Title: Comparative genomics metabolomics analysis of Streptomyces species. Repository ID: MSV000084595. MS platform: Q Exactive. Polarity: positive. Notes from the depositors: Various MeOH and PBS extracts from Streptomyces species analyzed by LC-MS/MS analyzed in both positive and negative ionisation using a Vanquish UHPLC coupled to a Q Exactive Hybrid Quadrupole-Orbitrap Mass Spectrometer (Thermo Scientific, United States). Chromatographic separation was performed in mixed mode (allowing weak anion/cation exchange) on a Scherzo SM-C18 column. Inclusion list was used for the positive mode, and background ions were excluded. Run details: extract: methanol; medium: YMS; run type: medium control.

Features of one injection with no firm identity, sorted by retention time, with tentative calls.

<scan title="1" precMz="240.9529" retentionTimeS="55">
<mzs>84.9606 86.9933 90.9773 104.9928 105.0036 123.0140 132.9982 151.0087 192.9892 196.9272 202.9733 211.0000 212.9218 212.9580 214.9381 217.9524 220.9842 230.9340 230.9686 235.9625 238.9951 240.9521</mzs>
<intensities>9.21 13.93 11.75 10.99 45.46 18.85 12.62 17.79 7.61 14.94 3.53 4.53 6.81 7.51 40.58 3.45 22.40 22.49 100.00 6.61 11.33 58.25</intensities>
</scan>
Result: Likely inorganic or metal-containing ion. This scan alone may not settle the call. (p = 0.78)

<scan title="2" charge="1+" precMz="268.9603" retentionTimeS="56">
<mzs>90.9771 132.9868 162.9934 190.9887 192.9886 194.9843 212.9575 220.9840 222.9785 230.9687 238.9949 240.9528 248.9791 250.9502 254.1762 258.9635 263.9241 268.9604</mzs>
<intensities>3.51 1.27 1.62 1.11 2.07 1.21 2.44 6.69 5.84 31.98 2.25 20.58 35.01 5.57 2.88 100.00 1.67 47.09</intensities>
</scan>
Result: Likely inorganic or metal-containing ion. (p = 0.80)

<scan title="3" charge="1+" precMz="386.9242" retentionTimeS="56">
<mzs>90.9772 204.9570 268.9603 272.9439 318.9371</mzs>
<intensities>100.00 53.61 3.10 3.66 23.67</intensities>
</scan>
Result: Likely inorganic or metal-containing ion. (p = 0.80)

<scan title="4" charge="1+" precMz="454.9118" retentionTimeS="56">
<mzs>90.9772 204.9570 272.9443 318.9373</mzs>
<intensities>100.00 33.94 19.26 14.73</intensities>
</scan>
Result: Likely inorganic or metal-containing ion. (p = 0.80)

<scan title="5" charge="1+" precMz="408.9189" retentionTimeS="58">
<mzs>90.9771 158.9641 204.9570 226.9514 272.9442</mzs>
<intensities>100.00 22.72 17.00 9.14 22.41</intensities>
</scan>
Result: Likely inorganic or metal-containing ion. (p = 0.80)

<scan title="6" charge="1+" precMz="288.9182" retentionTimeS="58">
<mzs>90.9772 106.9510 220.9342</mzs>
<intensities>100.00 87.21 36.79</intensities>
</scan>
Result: Likely inorganic or metal-containing ion. (p = 0.80)

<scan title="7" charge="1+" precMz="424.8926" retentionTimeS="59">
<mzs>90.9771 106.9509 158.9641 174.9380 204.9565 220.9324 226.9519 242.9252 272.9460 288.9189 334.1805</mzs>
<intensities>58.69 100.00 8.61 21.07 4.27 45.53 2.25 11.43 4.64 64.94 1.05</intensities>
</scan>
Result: Likely inorganic or metal-containing ion. (p = 0.80)

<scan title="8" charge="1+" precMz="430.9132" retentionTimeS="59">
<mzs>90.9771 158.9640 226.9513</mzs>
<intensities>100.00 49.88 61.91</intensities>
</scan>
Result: Likely salt cluster ion: C6H6O12Na7+. (p = 0.84)

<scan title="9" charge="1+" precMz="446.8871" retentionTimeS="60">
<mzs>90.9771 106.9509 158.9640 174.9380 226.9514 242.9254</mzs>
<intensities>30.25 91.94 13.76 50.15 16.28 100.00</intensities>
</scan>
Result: Likely inorganic or metal-containing ion. (p = 0.80)

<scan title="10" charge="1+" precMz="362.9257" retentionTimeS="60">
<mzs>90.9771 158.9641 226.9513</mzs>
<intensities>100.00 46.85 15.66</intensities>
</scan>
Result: Likely salt cluster ion: C5H5O10Na6+. (p = 0.94)

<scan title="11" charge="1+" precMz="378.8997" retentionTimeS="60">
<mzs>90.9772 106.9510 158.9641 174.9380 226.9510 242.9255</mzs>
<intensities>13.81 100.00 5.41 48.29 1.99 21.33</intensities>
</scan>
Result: Likely inorganic or metal-containing ion. (p = 0.80)

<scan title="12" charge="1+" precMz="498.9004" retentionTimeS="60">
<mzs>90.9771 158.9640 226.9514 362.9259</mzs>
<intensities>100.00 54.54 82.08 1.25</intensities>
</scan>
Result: Likely salt cluster ion: C7H3O10F6Na6+. (p = 0.96)

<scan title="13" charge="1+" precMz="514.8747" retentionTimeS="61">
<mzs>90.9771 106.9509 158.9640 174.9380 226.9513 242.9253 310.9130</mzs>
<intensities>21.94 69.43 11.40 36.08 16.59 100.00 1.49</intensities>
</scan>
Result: Likely inorganic or metal-containing ion. (p = 0.80)

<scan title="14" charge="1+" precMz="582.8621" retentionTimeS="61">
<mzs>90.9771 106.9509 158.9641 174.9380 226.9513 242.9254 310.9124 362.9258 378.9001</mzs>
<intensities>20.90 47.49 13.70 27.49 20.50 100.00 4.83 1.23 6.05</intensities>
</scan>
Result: Likely inorganic or metal-containing ion. (p = 0.80)

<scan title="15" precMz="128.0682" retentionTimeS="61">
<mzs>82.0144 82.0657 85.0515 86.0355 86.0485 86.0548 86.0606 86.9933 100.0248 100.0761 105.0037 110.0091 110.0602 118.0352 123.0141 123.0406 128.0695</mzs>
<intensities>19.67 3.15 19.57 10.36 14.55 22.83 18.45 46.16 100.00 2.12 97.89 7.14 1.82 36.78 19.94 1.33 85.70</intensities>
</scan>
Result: Likely magnesium adduct ion: MgC5H12O2+. (p = 0.67)

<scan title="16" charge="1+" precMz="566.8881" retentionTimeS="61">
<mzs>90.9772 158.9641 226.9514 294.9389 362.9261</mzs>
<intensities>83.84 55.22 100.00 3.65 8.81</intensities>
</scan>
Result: Likely inorganic or metal-containing ion. (p = 0.80)

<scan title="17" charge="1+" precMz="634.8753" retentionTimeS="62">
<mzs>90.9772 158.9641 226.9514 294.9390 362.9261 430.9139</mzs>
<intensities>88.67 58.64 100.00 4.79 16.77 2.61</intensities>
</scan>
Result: Likely inorganic or metal-containing ion. (p = 0.80)

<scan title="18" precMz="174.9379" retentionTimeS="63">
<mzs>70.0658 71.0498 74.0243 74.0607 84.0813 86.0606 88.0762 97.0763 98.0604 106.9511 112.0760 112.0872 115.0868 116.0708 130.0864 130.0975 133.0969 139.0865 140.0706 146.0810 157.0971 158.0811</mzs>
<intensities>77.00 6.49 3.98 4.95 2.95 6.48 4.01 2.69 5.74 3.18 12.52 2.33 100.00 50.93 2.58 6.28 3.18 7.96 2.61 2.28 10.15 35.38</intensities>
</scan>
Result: Likely salt cluster ion: C2H2O4Na2K+. This scan alone may not settle the call. (p = 0.89)

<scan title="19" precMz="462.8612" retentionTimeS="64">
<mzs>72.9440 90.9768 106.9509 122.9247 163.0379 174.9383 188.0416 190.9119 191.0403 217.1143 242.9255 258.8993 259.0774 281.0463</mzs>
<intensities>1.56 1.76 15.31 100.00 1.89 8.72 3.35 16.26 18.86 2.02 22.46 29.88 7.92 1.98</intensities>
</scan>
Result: Likely inorganic or metal-containing ion. (p = 0.80)

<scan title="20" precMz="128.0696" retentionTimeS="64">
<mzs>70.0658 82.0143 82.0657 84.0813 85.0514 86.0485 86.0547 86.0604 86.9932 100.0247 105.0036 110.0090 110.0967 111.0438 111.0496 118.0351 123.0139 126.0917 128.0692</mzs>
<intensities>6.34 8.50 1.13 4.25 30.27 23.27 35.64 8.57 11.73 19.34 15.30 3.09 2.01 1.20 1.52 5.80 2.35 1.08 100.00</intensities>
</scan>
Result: Fragments with one fitting formula: 86.0604 C4H8NO+, 84.0813 C5H10N+.

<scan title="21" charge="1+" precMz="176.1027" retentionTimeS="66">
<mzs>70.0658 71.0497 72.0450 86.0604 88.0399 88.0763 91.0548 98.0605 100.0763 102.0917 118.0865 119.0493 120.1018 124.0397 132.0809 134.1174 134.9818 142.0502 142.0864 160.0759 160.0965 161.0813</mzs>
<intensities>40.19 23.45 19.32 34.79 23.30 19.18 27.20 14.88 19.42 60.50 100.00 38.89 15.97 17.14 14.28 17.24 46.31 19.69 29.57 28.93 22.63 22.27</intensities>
<assignment>"C4H8N+" "C4H7O+" "C3H6NO+" "C4H8NO+ (loss of C2H6N2O2)" "C3H6NO2+ (loss of C3H8N2O)" "C4H10NO+ (loss of C2H4N2O2)" "" "C5H8NO+ (loss of CH6N2O2)" "C5H10NO+ (loss of CH4N2O2)" "C5H12NO+ (loss of CH2N2O2)" "C5H12NO2+ (loss of CH2N2O)" "" "C5H14NO2+ (loss of CN2O)" "" "" "" "" "" "" "" "" ""</assignment>
</scan>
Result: [M+H]+ of C6H13N3O3; a weak lead is Citrulline, NC(=O)NCCCC(N)C(=O)O or something close to it. Class: Carboxylic acids and derivatives. This scan alone may not settle the call. (p = 0.64).
Ranked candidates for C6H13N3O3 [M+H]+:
  0.21 Citrulline, NC(=O)NCCCC(N)C(=O)O
  0.79 not listed

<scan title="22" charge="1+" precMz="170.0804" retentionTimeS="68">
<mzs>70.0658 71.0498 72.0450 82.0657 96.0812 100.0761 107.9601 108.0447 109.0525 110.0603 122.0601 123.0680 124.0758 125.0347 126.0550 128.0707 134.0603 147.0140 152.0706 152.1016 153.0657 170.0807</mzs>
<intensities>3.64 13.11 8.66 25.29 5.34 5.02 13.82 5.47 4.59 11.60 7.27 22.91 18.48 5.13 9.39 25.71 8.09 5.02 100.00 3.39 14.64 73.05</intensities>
<assignment>"" "C4H7O+ (loss of C4H5NO2)" "C3H6NO+ (loss of C5H6O2)" "C5H8N+ (loss of C3H4O3)" "C6H10N+ (loss of C2H2O3)" "C5H10NO+ (loss of C3H2O2)" "" "C6H6NO+ (loss of C2H6O2)" "" "C6H8NO+ (loss of C2H4O2)" "C7H8NO+ (loss of CH4O2)" "C7H9NO+•" "C7H10NO+ (loss of CH2O2)" "" "C6H8NO2+ (loss of C2H4O)" "C6H10NO2+ (loss of C2H2O)" "C8H8NO+ (loss of 2 H2O)" "" "C8H10NO2+ (loss of H2O)" "" "" "C8H12NO3+ (precursor)"</assignment>
</scan>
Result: C8H12NO3+; most likely C8H11NO3 as [M+H]+. No structure assigned. (p = 0.78)
